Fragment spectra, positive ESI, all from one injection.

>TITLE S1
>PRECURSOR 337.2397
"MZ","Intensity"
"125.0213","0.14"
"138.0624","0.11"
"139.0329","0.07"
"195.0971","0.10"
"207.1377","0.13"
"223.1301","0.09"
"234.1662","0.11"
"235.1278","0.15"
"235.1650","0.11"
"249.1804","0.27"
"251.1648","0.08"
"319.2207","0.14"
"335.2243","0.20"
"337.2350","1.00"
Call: Ion formula probably C20H33O4+. A better scan would help confirm this. RT = 353 s

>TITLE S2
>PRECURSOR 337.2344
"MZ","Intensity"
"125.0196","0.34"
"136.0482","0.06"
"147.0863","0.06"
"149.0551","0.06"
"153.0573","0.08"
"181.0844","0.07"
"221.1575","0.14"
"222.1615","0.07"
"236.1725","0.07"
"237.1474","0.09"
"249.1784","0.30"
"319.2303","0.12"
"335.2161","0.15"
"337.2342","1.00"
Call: No confident formula. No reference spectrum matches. RT = 354 s

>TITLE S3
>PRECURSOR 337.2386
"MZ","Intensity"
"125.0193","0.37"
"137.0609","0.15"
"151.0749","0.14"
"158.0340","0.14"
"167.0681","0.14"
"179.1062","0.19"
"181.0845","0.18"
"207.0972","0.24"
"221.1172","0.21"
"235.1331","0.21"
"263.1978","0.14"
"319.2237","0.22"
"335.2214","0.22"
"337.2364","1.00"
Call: Ion formula probably C20H33O4+. RT = 357 s

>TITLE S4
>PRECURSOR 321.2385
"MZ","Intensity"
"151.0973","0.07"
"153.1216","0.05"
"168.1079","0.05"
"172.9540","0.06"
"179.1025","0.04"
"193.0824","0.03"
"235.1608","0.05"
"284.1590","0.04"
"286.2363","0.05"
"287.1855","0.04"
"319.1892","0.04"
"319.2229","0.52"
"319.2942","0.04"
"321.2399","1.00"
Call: Ion formula probably C18H34NaO3+. Another ion of the same compound would help confirm this. RT = 359 s

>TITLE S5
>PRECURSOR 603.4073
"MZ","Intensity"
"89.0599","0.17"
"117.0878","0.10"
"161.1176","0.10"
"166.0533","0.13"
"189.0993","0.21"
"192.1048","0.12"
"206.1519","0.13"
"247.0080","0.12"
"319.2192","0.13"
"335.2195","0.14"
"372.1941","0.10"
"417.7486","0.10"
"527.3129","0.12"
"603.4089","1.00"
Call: Ion formula probably C30H60NaO10+. Another ion of the same compound would help confirm this. RT = 360 s

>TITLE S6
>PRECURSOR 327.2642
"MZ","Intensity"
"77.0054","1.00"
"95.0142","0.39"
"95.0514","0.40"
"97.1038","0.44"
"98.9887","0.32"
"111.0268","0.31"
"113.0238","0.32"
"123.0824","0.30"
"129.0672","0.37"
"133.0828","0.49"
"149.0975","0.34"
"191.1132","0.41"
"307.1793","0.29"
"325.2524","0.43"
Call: Small ions: 113.0238 C5H5O3+. No confident formula. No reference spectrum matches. RT = 362 s

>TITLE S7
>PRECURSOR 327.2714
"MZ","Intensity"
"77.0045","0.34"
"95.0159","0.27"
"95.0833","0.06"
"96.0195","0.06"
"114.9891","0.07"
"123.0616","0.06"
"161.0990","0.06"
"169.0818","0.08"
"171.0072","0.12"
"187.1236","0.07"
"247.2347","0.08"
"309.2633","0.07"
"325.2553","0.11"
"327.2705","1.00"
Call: No confident formula. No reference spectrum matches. RT = 363 s

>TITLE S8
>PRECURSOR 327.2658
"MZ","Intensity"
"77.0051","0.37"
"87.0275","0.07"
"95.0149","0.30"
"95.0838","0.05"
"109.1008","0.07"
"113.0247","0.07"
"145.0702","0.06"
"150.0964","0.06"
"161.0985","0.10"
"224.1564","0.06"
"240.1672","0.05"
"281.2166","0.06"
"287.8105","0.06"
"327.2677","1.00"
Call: Small ions: 109.1008 C8H13+. No confident formula. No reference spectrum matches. RT = 364 s

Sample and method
Acquired on: maXis
Study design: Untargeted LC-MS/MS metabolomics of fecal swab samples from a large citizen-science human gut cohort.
Run details: run type: blank
Project: AmericanGut3K dataset
Accession: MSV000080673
